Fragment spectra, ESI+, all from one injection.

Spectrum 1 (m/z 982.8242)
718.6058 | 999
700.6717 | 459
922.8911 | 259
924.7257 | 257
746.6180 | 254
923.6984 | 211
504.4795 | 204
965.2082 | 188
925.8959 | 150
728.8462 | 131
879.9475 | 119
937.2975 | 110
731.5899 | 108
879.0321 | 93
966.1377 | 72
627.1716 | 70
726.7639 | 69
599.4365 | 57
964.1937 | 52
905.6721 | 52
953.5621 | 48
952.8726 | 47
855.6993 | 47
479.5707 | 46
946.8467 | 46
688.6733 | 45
Tentative composition C58H113NO8P+. Another ion of the same compound would help confirm this. Eluted at 27.3 min.

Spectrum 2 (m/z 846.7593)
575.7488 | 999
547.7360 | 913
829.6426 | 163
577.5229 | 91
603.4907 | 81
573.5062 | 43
Tentative composition C53H100NO6+. Eluted at 27.3 min.

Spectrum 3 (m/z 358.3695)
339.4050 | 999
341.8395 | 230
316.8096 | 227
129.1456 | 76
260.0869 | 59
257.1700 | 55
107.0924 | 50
Tentative composition C22H48NO2+. Eluted at 27.4 min.

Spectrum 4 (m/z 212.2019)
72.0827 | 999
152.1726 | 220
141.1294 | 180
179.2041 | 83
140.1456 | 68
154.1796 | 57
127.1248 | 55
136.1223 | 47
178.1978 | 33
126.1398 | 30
Tentative composition C13H26NO+. Much of the strong signal is not assigned to this ion. Eluted at 27.4 min.

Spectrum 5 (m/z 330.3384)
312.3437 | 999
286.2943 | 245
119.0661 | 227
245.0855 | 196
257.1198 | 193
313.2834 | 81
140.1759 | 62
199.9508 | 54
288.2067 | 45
Tentative composition C20H44NO2+. Much of the strong signal is not assigned to this ion. Eluted at 27.4 min.

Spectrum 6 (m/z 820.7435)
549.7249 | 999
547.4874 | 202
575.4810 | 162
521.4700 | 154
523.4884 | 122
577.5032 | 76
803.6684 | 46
Tentative composition C51H98NO6+. Eluted at 27.4 min.

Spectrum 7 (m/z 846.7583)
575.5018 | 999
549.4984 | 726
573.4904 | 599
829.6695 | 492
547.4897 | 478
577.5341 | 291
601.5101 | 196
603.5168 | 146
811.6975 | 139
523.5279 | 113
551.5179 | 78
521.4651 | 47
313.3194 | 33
Composition C53H100NO6+; not identified further. Eluted at 27.5 min.

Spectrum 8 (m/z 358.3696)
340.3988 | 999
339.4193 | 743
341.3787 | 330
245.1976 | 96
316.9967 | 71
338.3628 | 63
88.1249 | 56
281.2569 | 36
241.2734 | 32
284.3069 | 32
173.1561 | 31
Tentative composition C22H48NO2+. Much of the strong signal is not assigned to this ion. Eluted at 27.6 min.

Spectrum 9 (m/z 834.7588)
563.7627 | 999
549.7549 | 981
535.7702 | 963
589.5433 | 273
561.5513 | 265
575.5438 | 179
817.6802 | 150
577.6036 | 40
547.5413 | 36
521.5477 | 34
Composition C52H100NO6+; not identified further. A better scan would help confirm this. Much of the strong signal is not assigned to this ion. Eluted at 27.6 min.

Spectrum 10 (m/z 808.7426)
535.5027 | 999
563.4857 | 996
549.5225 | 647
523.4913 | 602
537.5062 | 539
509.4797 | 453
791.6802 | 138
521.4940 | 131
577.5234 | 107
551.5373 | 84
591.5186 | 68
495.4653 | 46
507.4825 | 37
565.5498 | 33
Tentative composition C50H98NO6+. Eluted at 27.6 min.

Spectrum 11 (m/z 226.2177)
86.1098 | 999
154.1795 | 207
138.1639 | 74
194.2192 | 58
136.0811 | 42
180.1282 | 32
Tentative composition C14H28NO+. Confidence 0.73. Eluted at 27.6 min.

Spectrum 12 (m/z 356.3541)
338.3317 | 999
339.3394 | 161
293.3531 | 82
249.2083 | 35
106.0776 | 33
Composition C22H46NO2+; not identified further. Much of the strong signal is not assigned to this ion. Eluted at 27.7 min.

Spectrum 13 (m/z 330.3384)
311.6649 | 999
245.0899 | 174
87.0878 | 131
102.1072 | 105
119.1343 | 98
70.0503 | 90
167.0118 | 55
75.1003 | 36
Tentative composition C20H44NO2+. Much of the strong signal is not assigned to this ion. Eluted at 27.7 min.

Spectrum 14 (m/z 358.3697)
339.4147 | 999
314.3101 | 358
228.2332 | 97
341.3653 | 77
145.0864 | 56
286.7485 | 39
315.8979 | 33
Composition C22H48NO2+; not identified further. Eluted at 27.8 min.

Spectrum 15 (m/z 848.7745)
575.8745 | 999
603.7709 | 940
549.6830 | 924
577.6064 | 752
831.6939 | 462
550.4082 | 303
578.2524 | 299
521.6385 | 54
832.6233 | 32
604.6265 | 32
Tentative composition C53H102NO6+. Much of the strong signal is not assigned to this ion. Eluted at 27.8 min.

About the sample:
Source: Homo sapiens
Acquired on: LTQ Orbitrap Velos
Material: cells
Strain: HEK293T
Treatment: viral protein NSP2 plasmid
Time: 48 h
Project: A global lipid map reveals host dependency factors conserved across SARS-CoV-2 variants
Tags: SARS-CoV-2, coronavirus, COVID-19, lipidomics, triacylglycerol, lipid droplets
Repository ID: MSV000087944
